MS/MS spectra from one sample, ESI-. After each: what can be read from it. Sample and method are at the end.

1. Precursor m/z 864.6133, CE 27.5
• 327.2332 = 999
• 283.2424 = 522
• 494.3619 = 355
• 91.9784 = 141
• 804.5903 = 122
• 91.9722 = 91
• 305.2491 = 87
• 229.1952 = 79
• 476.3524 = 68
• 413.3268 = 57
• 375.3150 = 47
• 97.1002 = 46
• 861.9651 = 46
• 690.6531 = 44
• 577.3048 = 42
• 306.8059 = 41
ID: Tentatively the lipid PC O-40:6 (C48H86NO7P, [M+HCOO]-). A better scan would help confirm this. Estimated probability 0.66. RT = 11.7 min

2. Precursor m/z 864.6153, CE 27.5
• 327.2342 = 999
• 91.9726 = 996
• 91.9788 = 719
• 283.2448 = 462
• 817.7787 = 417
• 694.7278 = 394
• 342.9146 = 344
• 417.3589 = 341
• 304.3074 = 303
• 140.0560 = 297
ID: Tentatively the lipid PC O-40:6 (C48H86NO7P, [M+HCOO]-). Some main peaks are unassigned, so the spectrum may be mixed. RT = 12.2 min

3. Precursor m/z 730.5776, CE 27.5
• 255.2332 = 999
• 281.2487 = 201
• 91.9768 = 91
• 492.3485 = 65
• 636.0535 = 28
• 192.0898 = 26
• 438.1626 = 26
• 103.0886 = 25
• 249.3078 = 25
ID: Ion C41H81NO7P-, likely [M-H]- of C41H82NO7P; structure open. Class: Glycerophospholipids. Estimated probability 0.92. RT = 12.0 min

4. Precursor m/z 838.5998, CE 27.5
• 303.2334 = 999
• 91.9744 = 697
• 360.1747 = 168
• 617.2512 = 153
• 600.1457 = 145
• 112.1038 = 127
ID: Tentatively the lipid PC O-38:5 (C46H84NO7P, [M+HCOO]-). Estimated probability 0.51. RT = 12.2 min

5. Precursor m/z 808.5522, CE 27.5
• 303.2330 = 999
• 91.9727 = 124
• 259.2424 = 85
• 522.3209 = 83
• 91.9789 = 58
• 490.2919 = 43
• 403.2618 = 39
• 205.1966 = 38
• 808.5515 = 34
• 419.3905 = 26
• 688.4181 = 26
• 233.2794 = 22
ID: Ion C45H79NO9P-, likely [M-H]- of C45H80NO9P; structure open. Estimated probability 0.83. RT = 11.5 min.
Structure candidates for C45H80NO9P [M-H]-, most likely first: CCCCCC=CCC=CCC=CCC=CCCCC(=O)OC(COC(C)=O)COP(=O)(O)OCCNC(=O)CCCCCCCCCCCCCCCCC, p=0.19 | CCCCCC=CCC=CCC=CCC=CCCCC(=O)OCC(COP(=O)(O)OCCNC(=O)CCCCCCCCCCCCCCCCC)OC(C)=O, p=0.12 | CCCCCC=CCC=CCC=CCC=CCCCC(=O)OCC(COP(=O)(O)OCCNC(=O)CCCCCCC)OC(=O)CCCCCCCCCCC, p=0.03 | CCCCCC=CCC=CCC=CCC=CCCCC(=O)OCC(COP(=O)(O)OCCNC(=O)CCCCC)OC(=O)CCCCCCCCCCCCC, p=0.03 | not listed, p=0.63

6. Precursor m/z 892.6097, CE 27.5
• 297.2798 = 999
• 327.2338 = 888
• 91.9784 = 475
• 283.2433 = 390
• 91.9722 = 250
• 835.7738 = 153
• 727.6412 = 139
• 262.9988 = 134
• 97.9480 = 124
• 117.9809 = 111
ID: Best ion formula, uncertain: C50H87NO10P-. RT = 11.5 min

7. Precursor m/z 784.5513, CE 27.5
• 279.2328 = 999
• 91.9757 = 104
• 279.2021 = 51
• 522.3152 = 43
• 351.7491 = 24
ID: [M-H]- of C43H80NO9P; a weak lead is CCCCCC=CCC=CCCCCCCCC(=O)OC(COC(=O)CCCCCCCCCCCCCCC)COP(=O)(O)OCCNC(=O)CCC or something close to it. Estimated probability 0.51. RT = 11.9 min.
Structure candidates for C43H80NO9P [M-H]-, most likely first: CCCCCC=CCC=CCCCCCCCC(=O)OC(COC(=O)CCCCCCCCCCCCCCC)COP(=O)(O)OCCNC(=O)CCC, p=0.06 | CCCCCC=CCC=CCCCCCCCC(=O)OC(COC(C)=O)COP(=O)(O)OCCNC(=O)CCCCCCCCCCCCCCCCC, p=0.06 | CCCCCC=CCC=CCCCCCCCC(=O)OCC(COP(=O)(O)OCCNC(=O)CCCCCCCCCCCCCCCCC)OC(C)=O, p=0.04 | not listed, p=0.84

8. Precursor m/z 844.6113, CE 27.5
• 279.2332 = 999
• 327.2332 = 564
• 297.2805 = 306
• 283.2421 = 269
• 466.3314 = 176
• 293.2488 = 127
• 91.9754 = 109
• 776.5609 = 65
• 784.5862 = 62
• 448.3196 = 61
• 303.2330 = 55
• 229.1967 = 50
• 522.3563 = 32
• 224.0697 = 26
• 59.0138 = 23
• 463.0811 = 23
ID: Ion C46H87NO10P-, likely [M+HCOO]- of C45H86NO8P; structure open. A better scan would help confirm this. Estimated probability 0.87. The spectrum may be mixed. RT = 12.3 min

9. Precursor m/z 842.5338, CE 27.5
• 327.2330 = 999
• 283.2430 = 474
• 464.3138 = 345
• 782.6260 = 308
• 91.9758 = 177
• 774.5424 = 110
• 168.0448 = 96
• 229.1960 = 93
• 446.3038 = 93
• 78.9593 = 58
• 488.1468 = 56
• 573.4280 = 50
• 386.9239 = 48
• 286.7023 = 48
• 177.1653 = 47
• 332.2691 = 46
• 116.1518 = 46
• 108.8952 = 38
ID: Likely the lipid PE O-40:7 (C45H78NO7P, [M-H+HCOONa]-). Another ion of the same compound would help confirm this. Estimated probability 0.78. RT = 11.9 min

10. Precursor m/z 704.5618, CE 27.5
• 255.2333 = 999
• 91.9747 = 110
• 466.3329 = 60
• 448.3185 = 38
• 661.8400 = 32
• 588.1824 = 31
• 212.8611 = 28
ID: Ion C39H79NO7P-, likely [M-H]- of C39H80NO7P; structure open. Estimated probability 0.97. RT = 12.0 min

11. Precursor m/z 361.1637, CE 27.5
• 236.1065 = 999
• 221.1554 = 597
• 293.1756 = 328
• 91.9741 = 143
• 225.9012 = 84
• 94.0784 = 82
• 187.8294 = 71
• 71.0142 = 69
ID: Fragments with one fitting formula: 71.0142 C3H3O2-. Candidate ion formulas, none certain: C20H25O6- (score 0.36, explains 76%). RT = 11.5 min

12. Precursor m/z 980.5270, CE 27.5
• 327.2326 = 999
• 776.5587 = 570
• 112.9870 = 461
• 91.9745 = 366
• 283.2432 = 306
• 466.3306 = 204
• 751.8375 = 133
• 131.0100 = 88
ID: Best ion formula, uncertain: C52H80NNaO13P-. Another ion of the same compound would help confirm this. Estimated probability 0.72. RT = 12.2 min

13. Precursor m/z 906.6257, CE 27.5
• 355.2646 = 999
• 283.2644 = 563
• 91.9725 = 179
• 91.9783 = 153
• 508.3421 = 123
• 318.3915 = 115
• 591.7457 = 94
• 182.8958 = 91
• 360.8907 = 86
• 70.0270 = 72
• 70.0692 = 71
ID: Tentatively the lipid PC 42:6 (C50H88NO8P, [M+HCOO]-). A better scan would help confirm this. Estimated probability 0.67. RT = 11.6 min

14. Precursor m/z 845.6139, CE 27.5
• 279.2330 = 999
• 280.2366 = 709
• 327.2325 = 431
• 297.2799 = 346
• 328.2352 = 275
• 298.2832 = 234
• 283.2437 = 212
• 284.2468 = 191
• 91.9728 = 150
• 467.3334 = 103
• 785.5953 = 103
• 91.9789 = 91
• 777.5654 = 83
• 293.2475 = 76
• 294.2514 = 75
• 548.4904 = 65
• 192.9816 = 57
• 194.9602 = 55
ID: Best ion formula, uncertain: C46H87NO10P-. The spectrum may be mixed. RT = 12.3 min

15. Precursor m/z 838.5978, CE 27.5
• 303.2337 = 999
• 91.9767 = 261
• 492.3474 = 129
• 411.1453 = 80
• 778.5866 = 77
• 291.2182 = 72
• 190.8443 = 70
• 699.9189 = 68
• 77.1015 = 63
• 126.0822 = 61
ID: Ion C47H85NO9P-, likely [M+HCOO]- of C46H84NO7P; structure open. Class: Glycerophospholipids. Estimated probability 0.76. RT = 11.8 min

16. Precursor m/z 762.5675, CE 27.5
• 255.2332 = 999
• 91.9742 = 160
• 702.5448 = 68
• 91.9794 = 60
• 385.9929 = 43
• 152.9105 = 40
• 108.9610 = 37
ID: Ion C41H81NO9P-, likely [M+HCOO]- of C40H80NO7P; structure open. Class: Glycerophospholipids. Estimated probability 0.84. RT = 11.6 min

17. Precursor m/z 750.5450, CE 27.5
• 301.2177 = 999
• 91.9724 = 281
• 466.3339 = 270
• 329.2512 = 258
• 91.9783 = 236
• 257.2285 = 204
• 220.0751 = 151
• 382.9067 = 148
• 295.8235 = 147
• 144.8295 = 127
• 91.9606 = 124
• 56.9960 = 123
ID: Likely the lipid PE O-38:5 (C43H78NO7P, [M-H]-). Estimated probability 0.90. RT = 11.4 min

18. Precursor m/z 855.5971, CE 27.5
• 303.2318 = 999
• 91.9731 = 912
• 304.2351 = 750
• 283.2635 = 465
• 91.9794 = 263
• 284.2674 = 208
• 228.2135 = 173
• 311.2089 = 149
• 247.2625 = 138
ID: [M+HCOO]- of PC 38:4, C46H84NO8P. The selected precursor is its M+1 isotope peak. Estimated probability 0.90. RT = 11.9 min

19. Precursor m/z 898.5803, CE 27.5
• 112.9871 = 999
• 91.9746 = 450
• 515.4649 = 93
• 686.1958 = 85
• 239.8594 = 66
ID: Best ion formula, uncertain: C46H86NNaO12P-. Another ion of the same compound would help confirm this. Estimated probability 0.72. RT = 11.7 min

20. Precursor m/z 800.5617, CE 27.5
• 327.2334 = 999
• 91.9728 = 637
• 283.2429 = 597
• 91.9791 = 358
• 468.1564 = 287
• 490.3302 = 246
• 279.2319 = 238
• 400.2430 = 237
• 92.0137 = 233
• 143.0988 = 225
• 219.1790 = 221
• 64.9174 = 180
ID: Likely the lipid PE O-42:8 (C47H80NO7P, [M-H]-). Estimated probability 0.76. RT = 11.8 min

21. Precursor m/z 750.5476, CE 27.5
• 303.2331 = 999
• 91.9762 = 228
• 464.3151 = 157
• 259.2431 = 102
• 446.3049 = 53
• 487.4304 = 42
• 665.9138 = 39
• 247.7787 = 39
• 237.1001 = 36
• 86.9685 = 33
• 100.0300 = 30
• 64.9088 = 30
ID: Ion C43H77NO7P-, likely [M-H]- of C43H78NO7P; structure open. Estimated probability 0.82. RT = 12.3 min

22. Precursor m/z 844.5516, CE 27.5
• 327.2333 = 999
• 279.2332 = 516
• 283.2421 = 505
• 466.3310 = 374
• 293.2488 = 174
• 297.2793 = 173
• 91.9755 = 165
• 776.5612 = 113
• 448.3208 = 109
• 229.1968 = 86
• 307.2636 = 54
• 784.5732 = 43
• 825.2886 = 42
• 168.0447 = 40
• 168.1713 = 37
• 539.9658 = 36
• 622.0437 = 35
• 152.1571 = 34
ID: Tentatively the lipid PE O-40:6 (C45H80NO7P, [M-H+HCOONa]-). Another ion of the same compound would help confirm this. Estimated probability 0.51. RT = 12.2 min

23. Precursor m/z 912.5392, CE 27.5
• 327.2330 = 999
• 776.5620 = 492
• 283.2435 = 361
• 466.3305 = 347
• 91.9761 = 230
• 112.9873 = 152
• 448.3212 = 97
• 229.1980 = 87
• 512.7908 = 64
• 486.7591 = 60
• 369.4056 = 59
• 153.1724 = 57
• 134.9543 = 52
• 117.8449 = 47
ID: Likely the lipid PC 42:11;O (C50H78NO9P, [M+HCOO]-). Estimated probability 0.86. RT = 12.2 min

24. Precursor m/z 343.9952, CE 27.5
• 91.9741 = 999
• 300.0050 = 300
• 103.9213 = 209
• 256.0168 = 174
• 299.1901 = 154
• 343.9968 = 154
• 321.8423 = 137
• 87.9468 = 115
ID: Neutral losses: CO2 to 300.0050. Candidate ion formulas, none certain: C7H11N3O9PS- (score 0.19, explains 56%). RT = 12.1 min

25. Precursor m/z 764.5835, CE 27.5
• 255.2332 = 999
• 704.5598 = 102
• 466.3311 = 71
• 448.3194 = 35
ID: Ion C41H83NO9P-, likely [M+HCOO]- of C40H82NO7P; structure open. Estimated probability 0.98. RT = 12.0 min

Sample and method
Sample origin: Mus musculus
Mass spectrometer: Thermo Q Exactive Orbitrap
Sample: material: blood plasma; medium: control diet; treatment: vehicle; chromatography: Reversed phase; Thermo Acclaim C30 (150 x 2.1mm,3um); sample source: Plasma; diet: ctrl
Study: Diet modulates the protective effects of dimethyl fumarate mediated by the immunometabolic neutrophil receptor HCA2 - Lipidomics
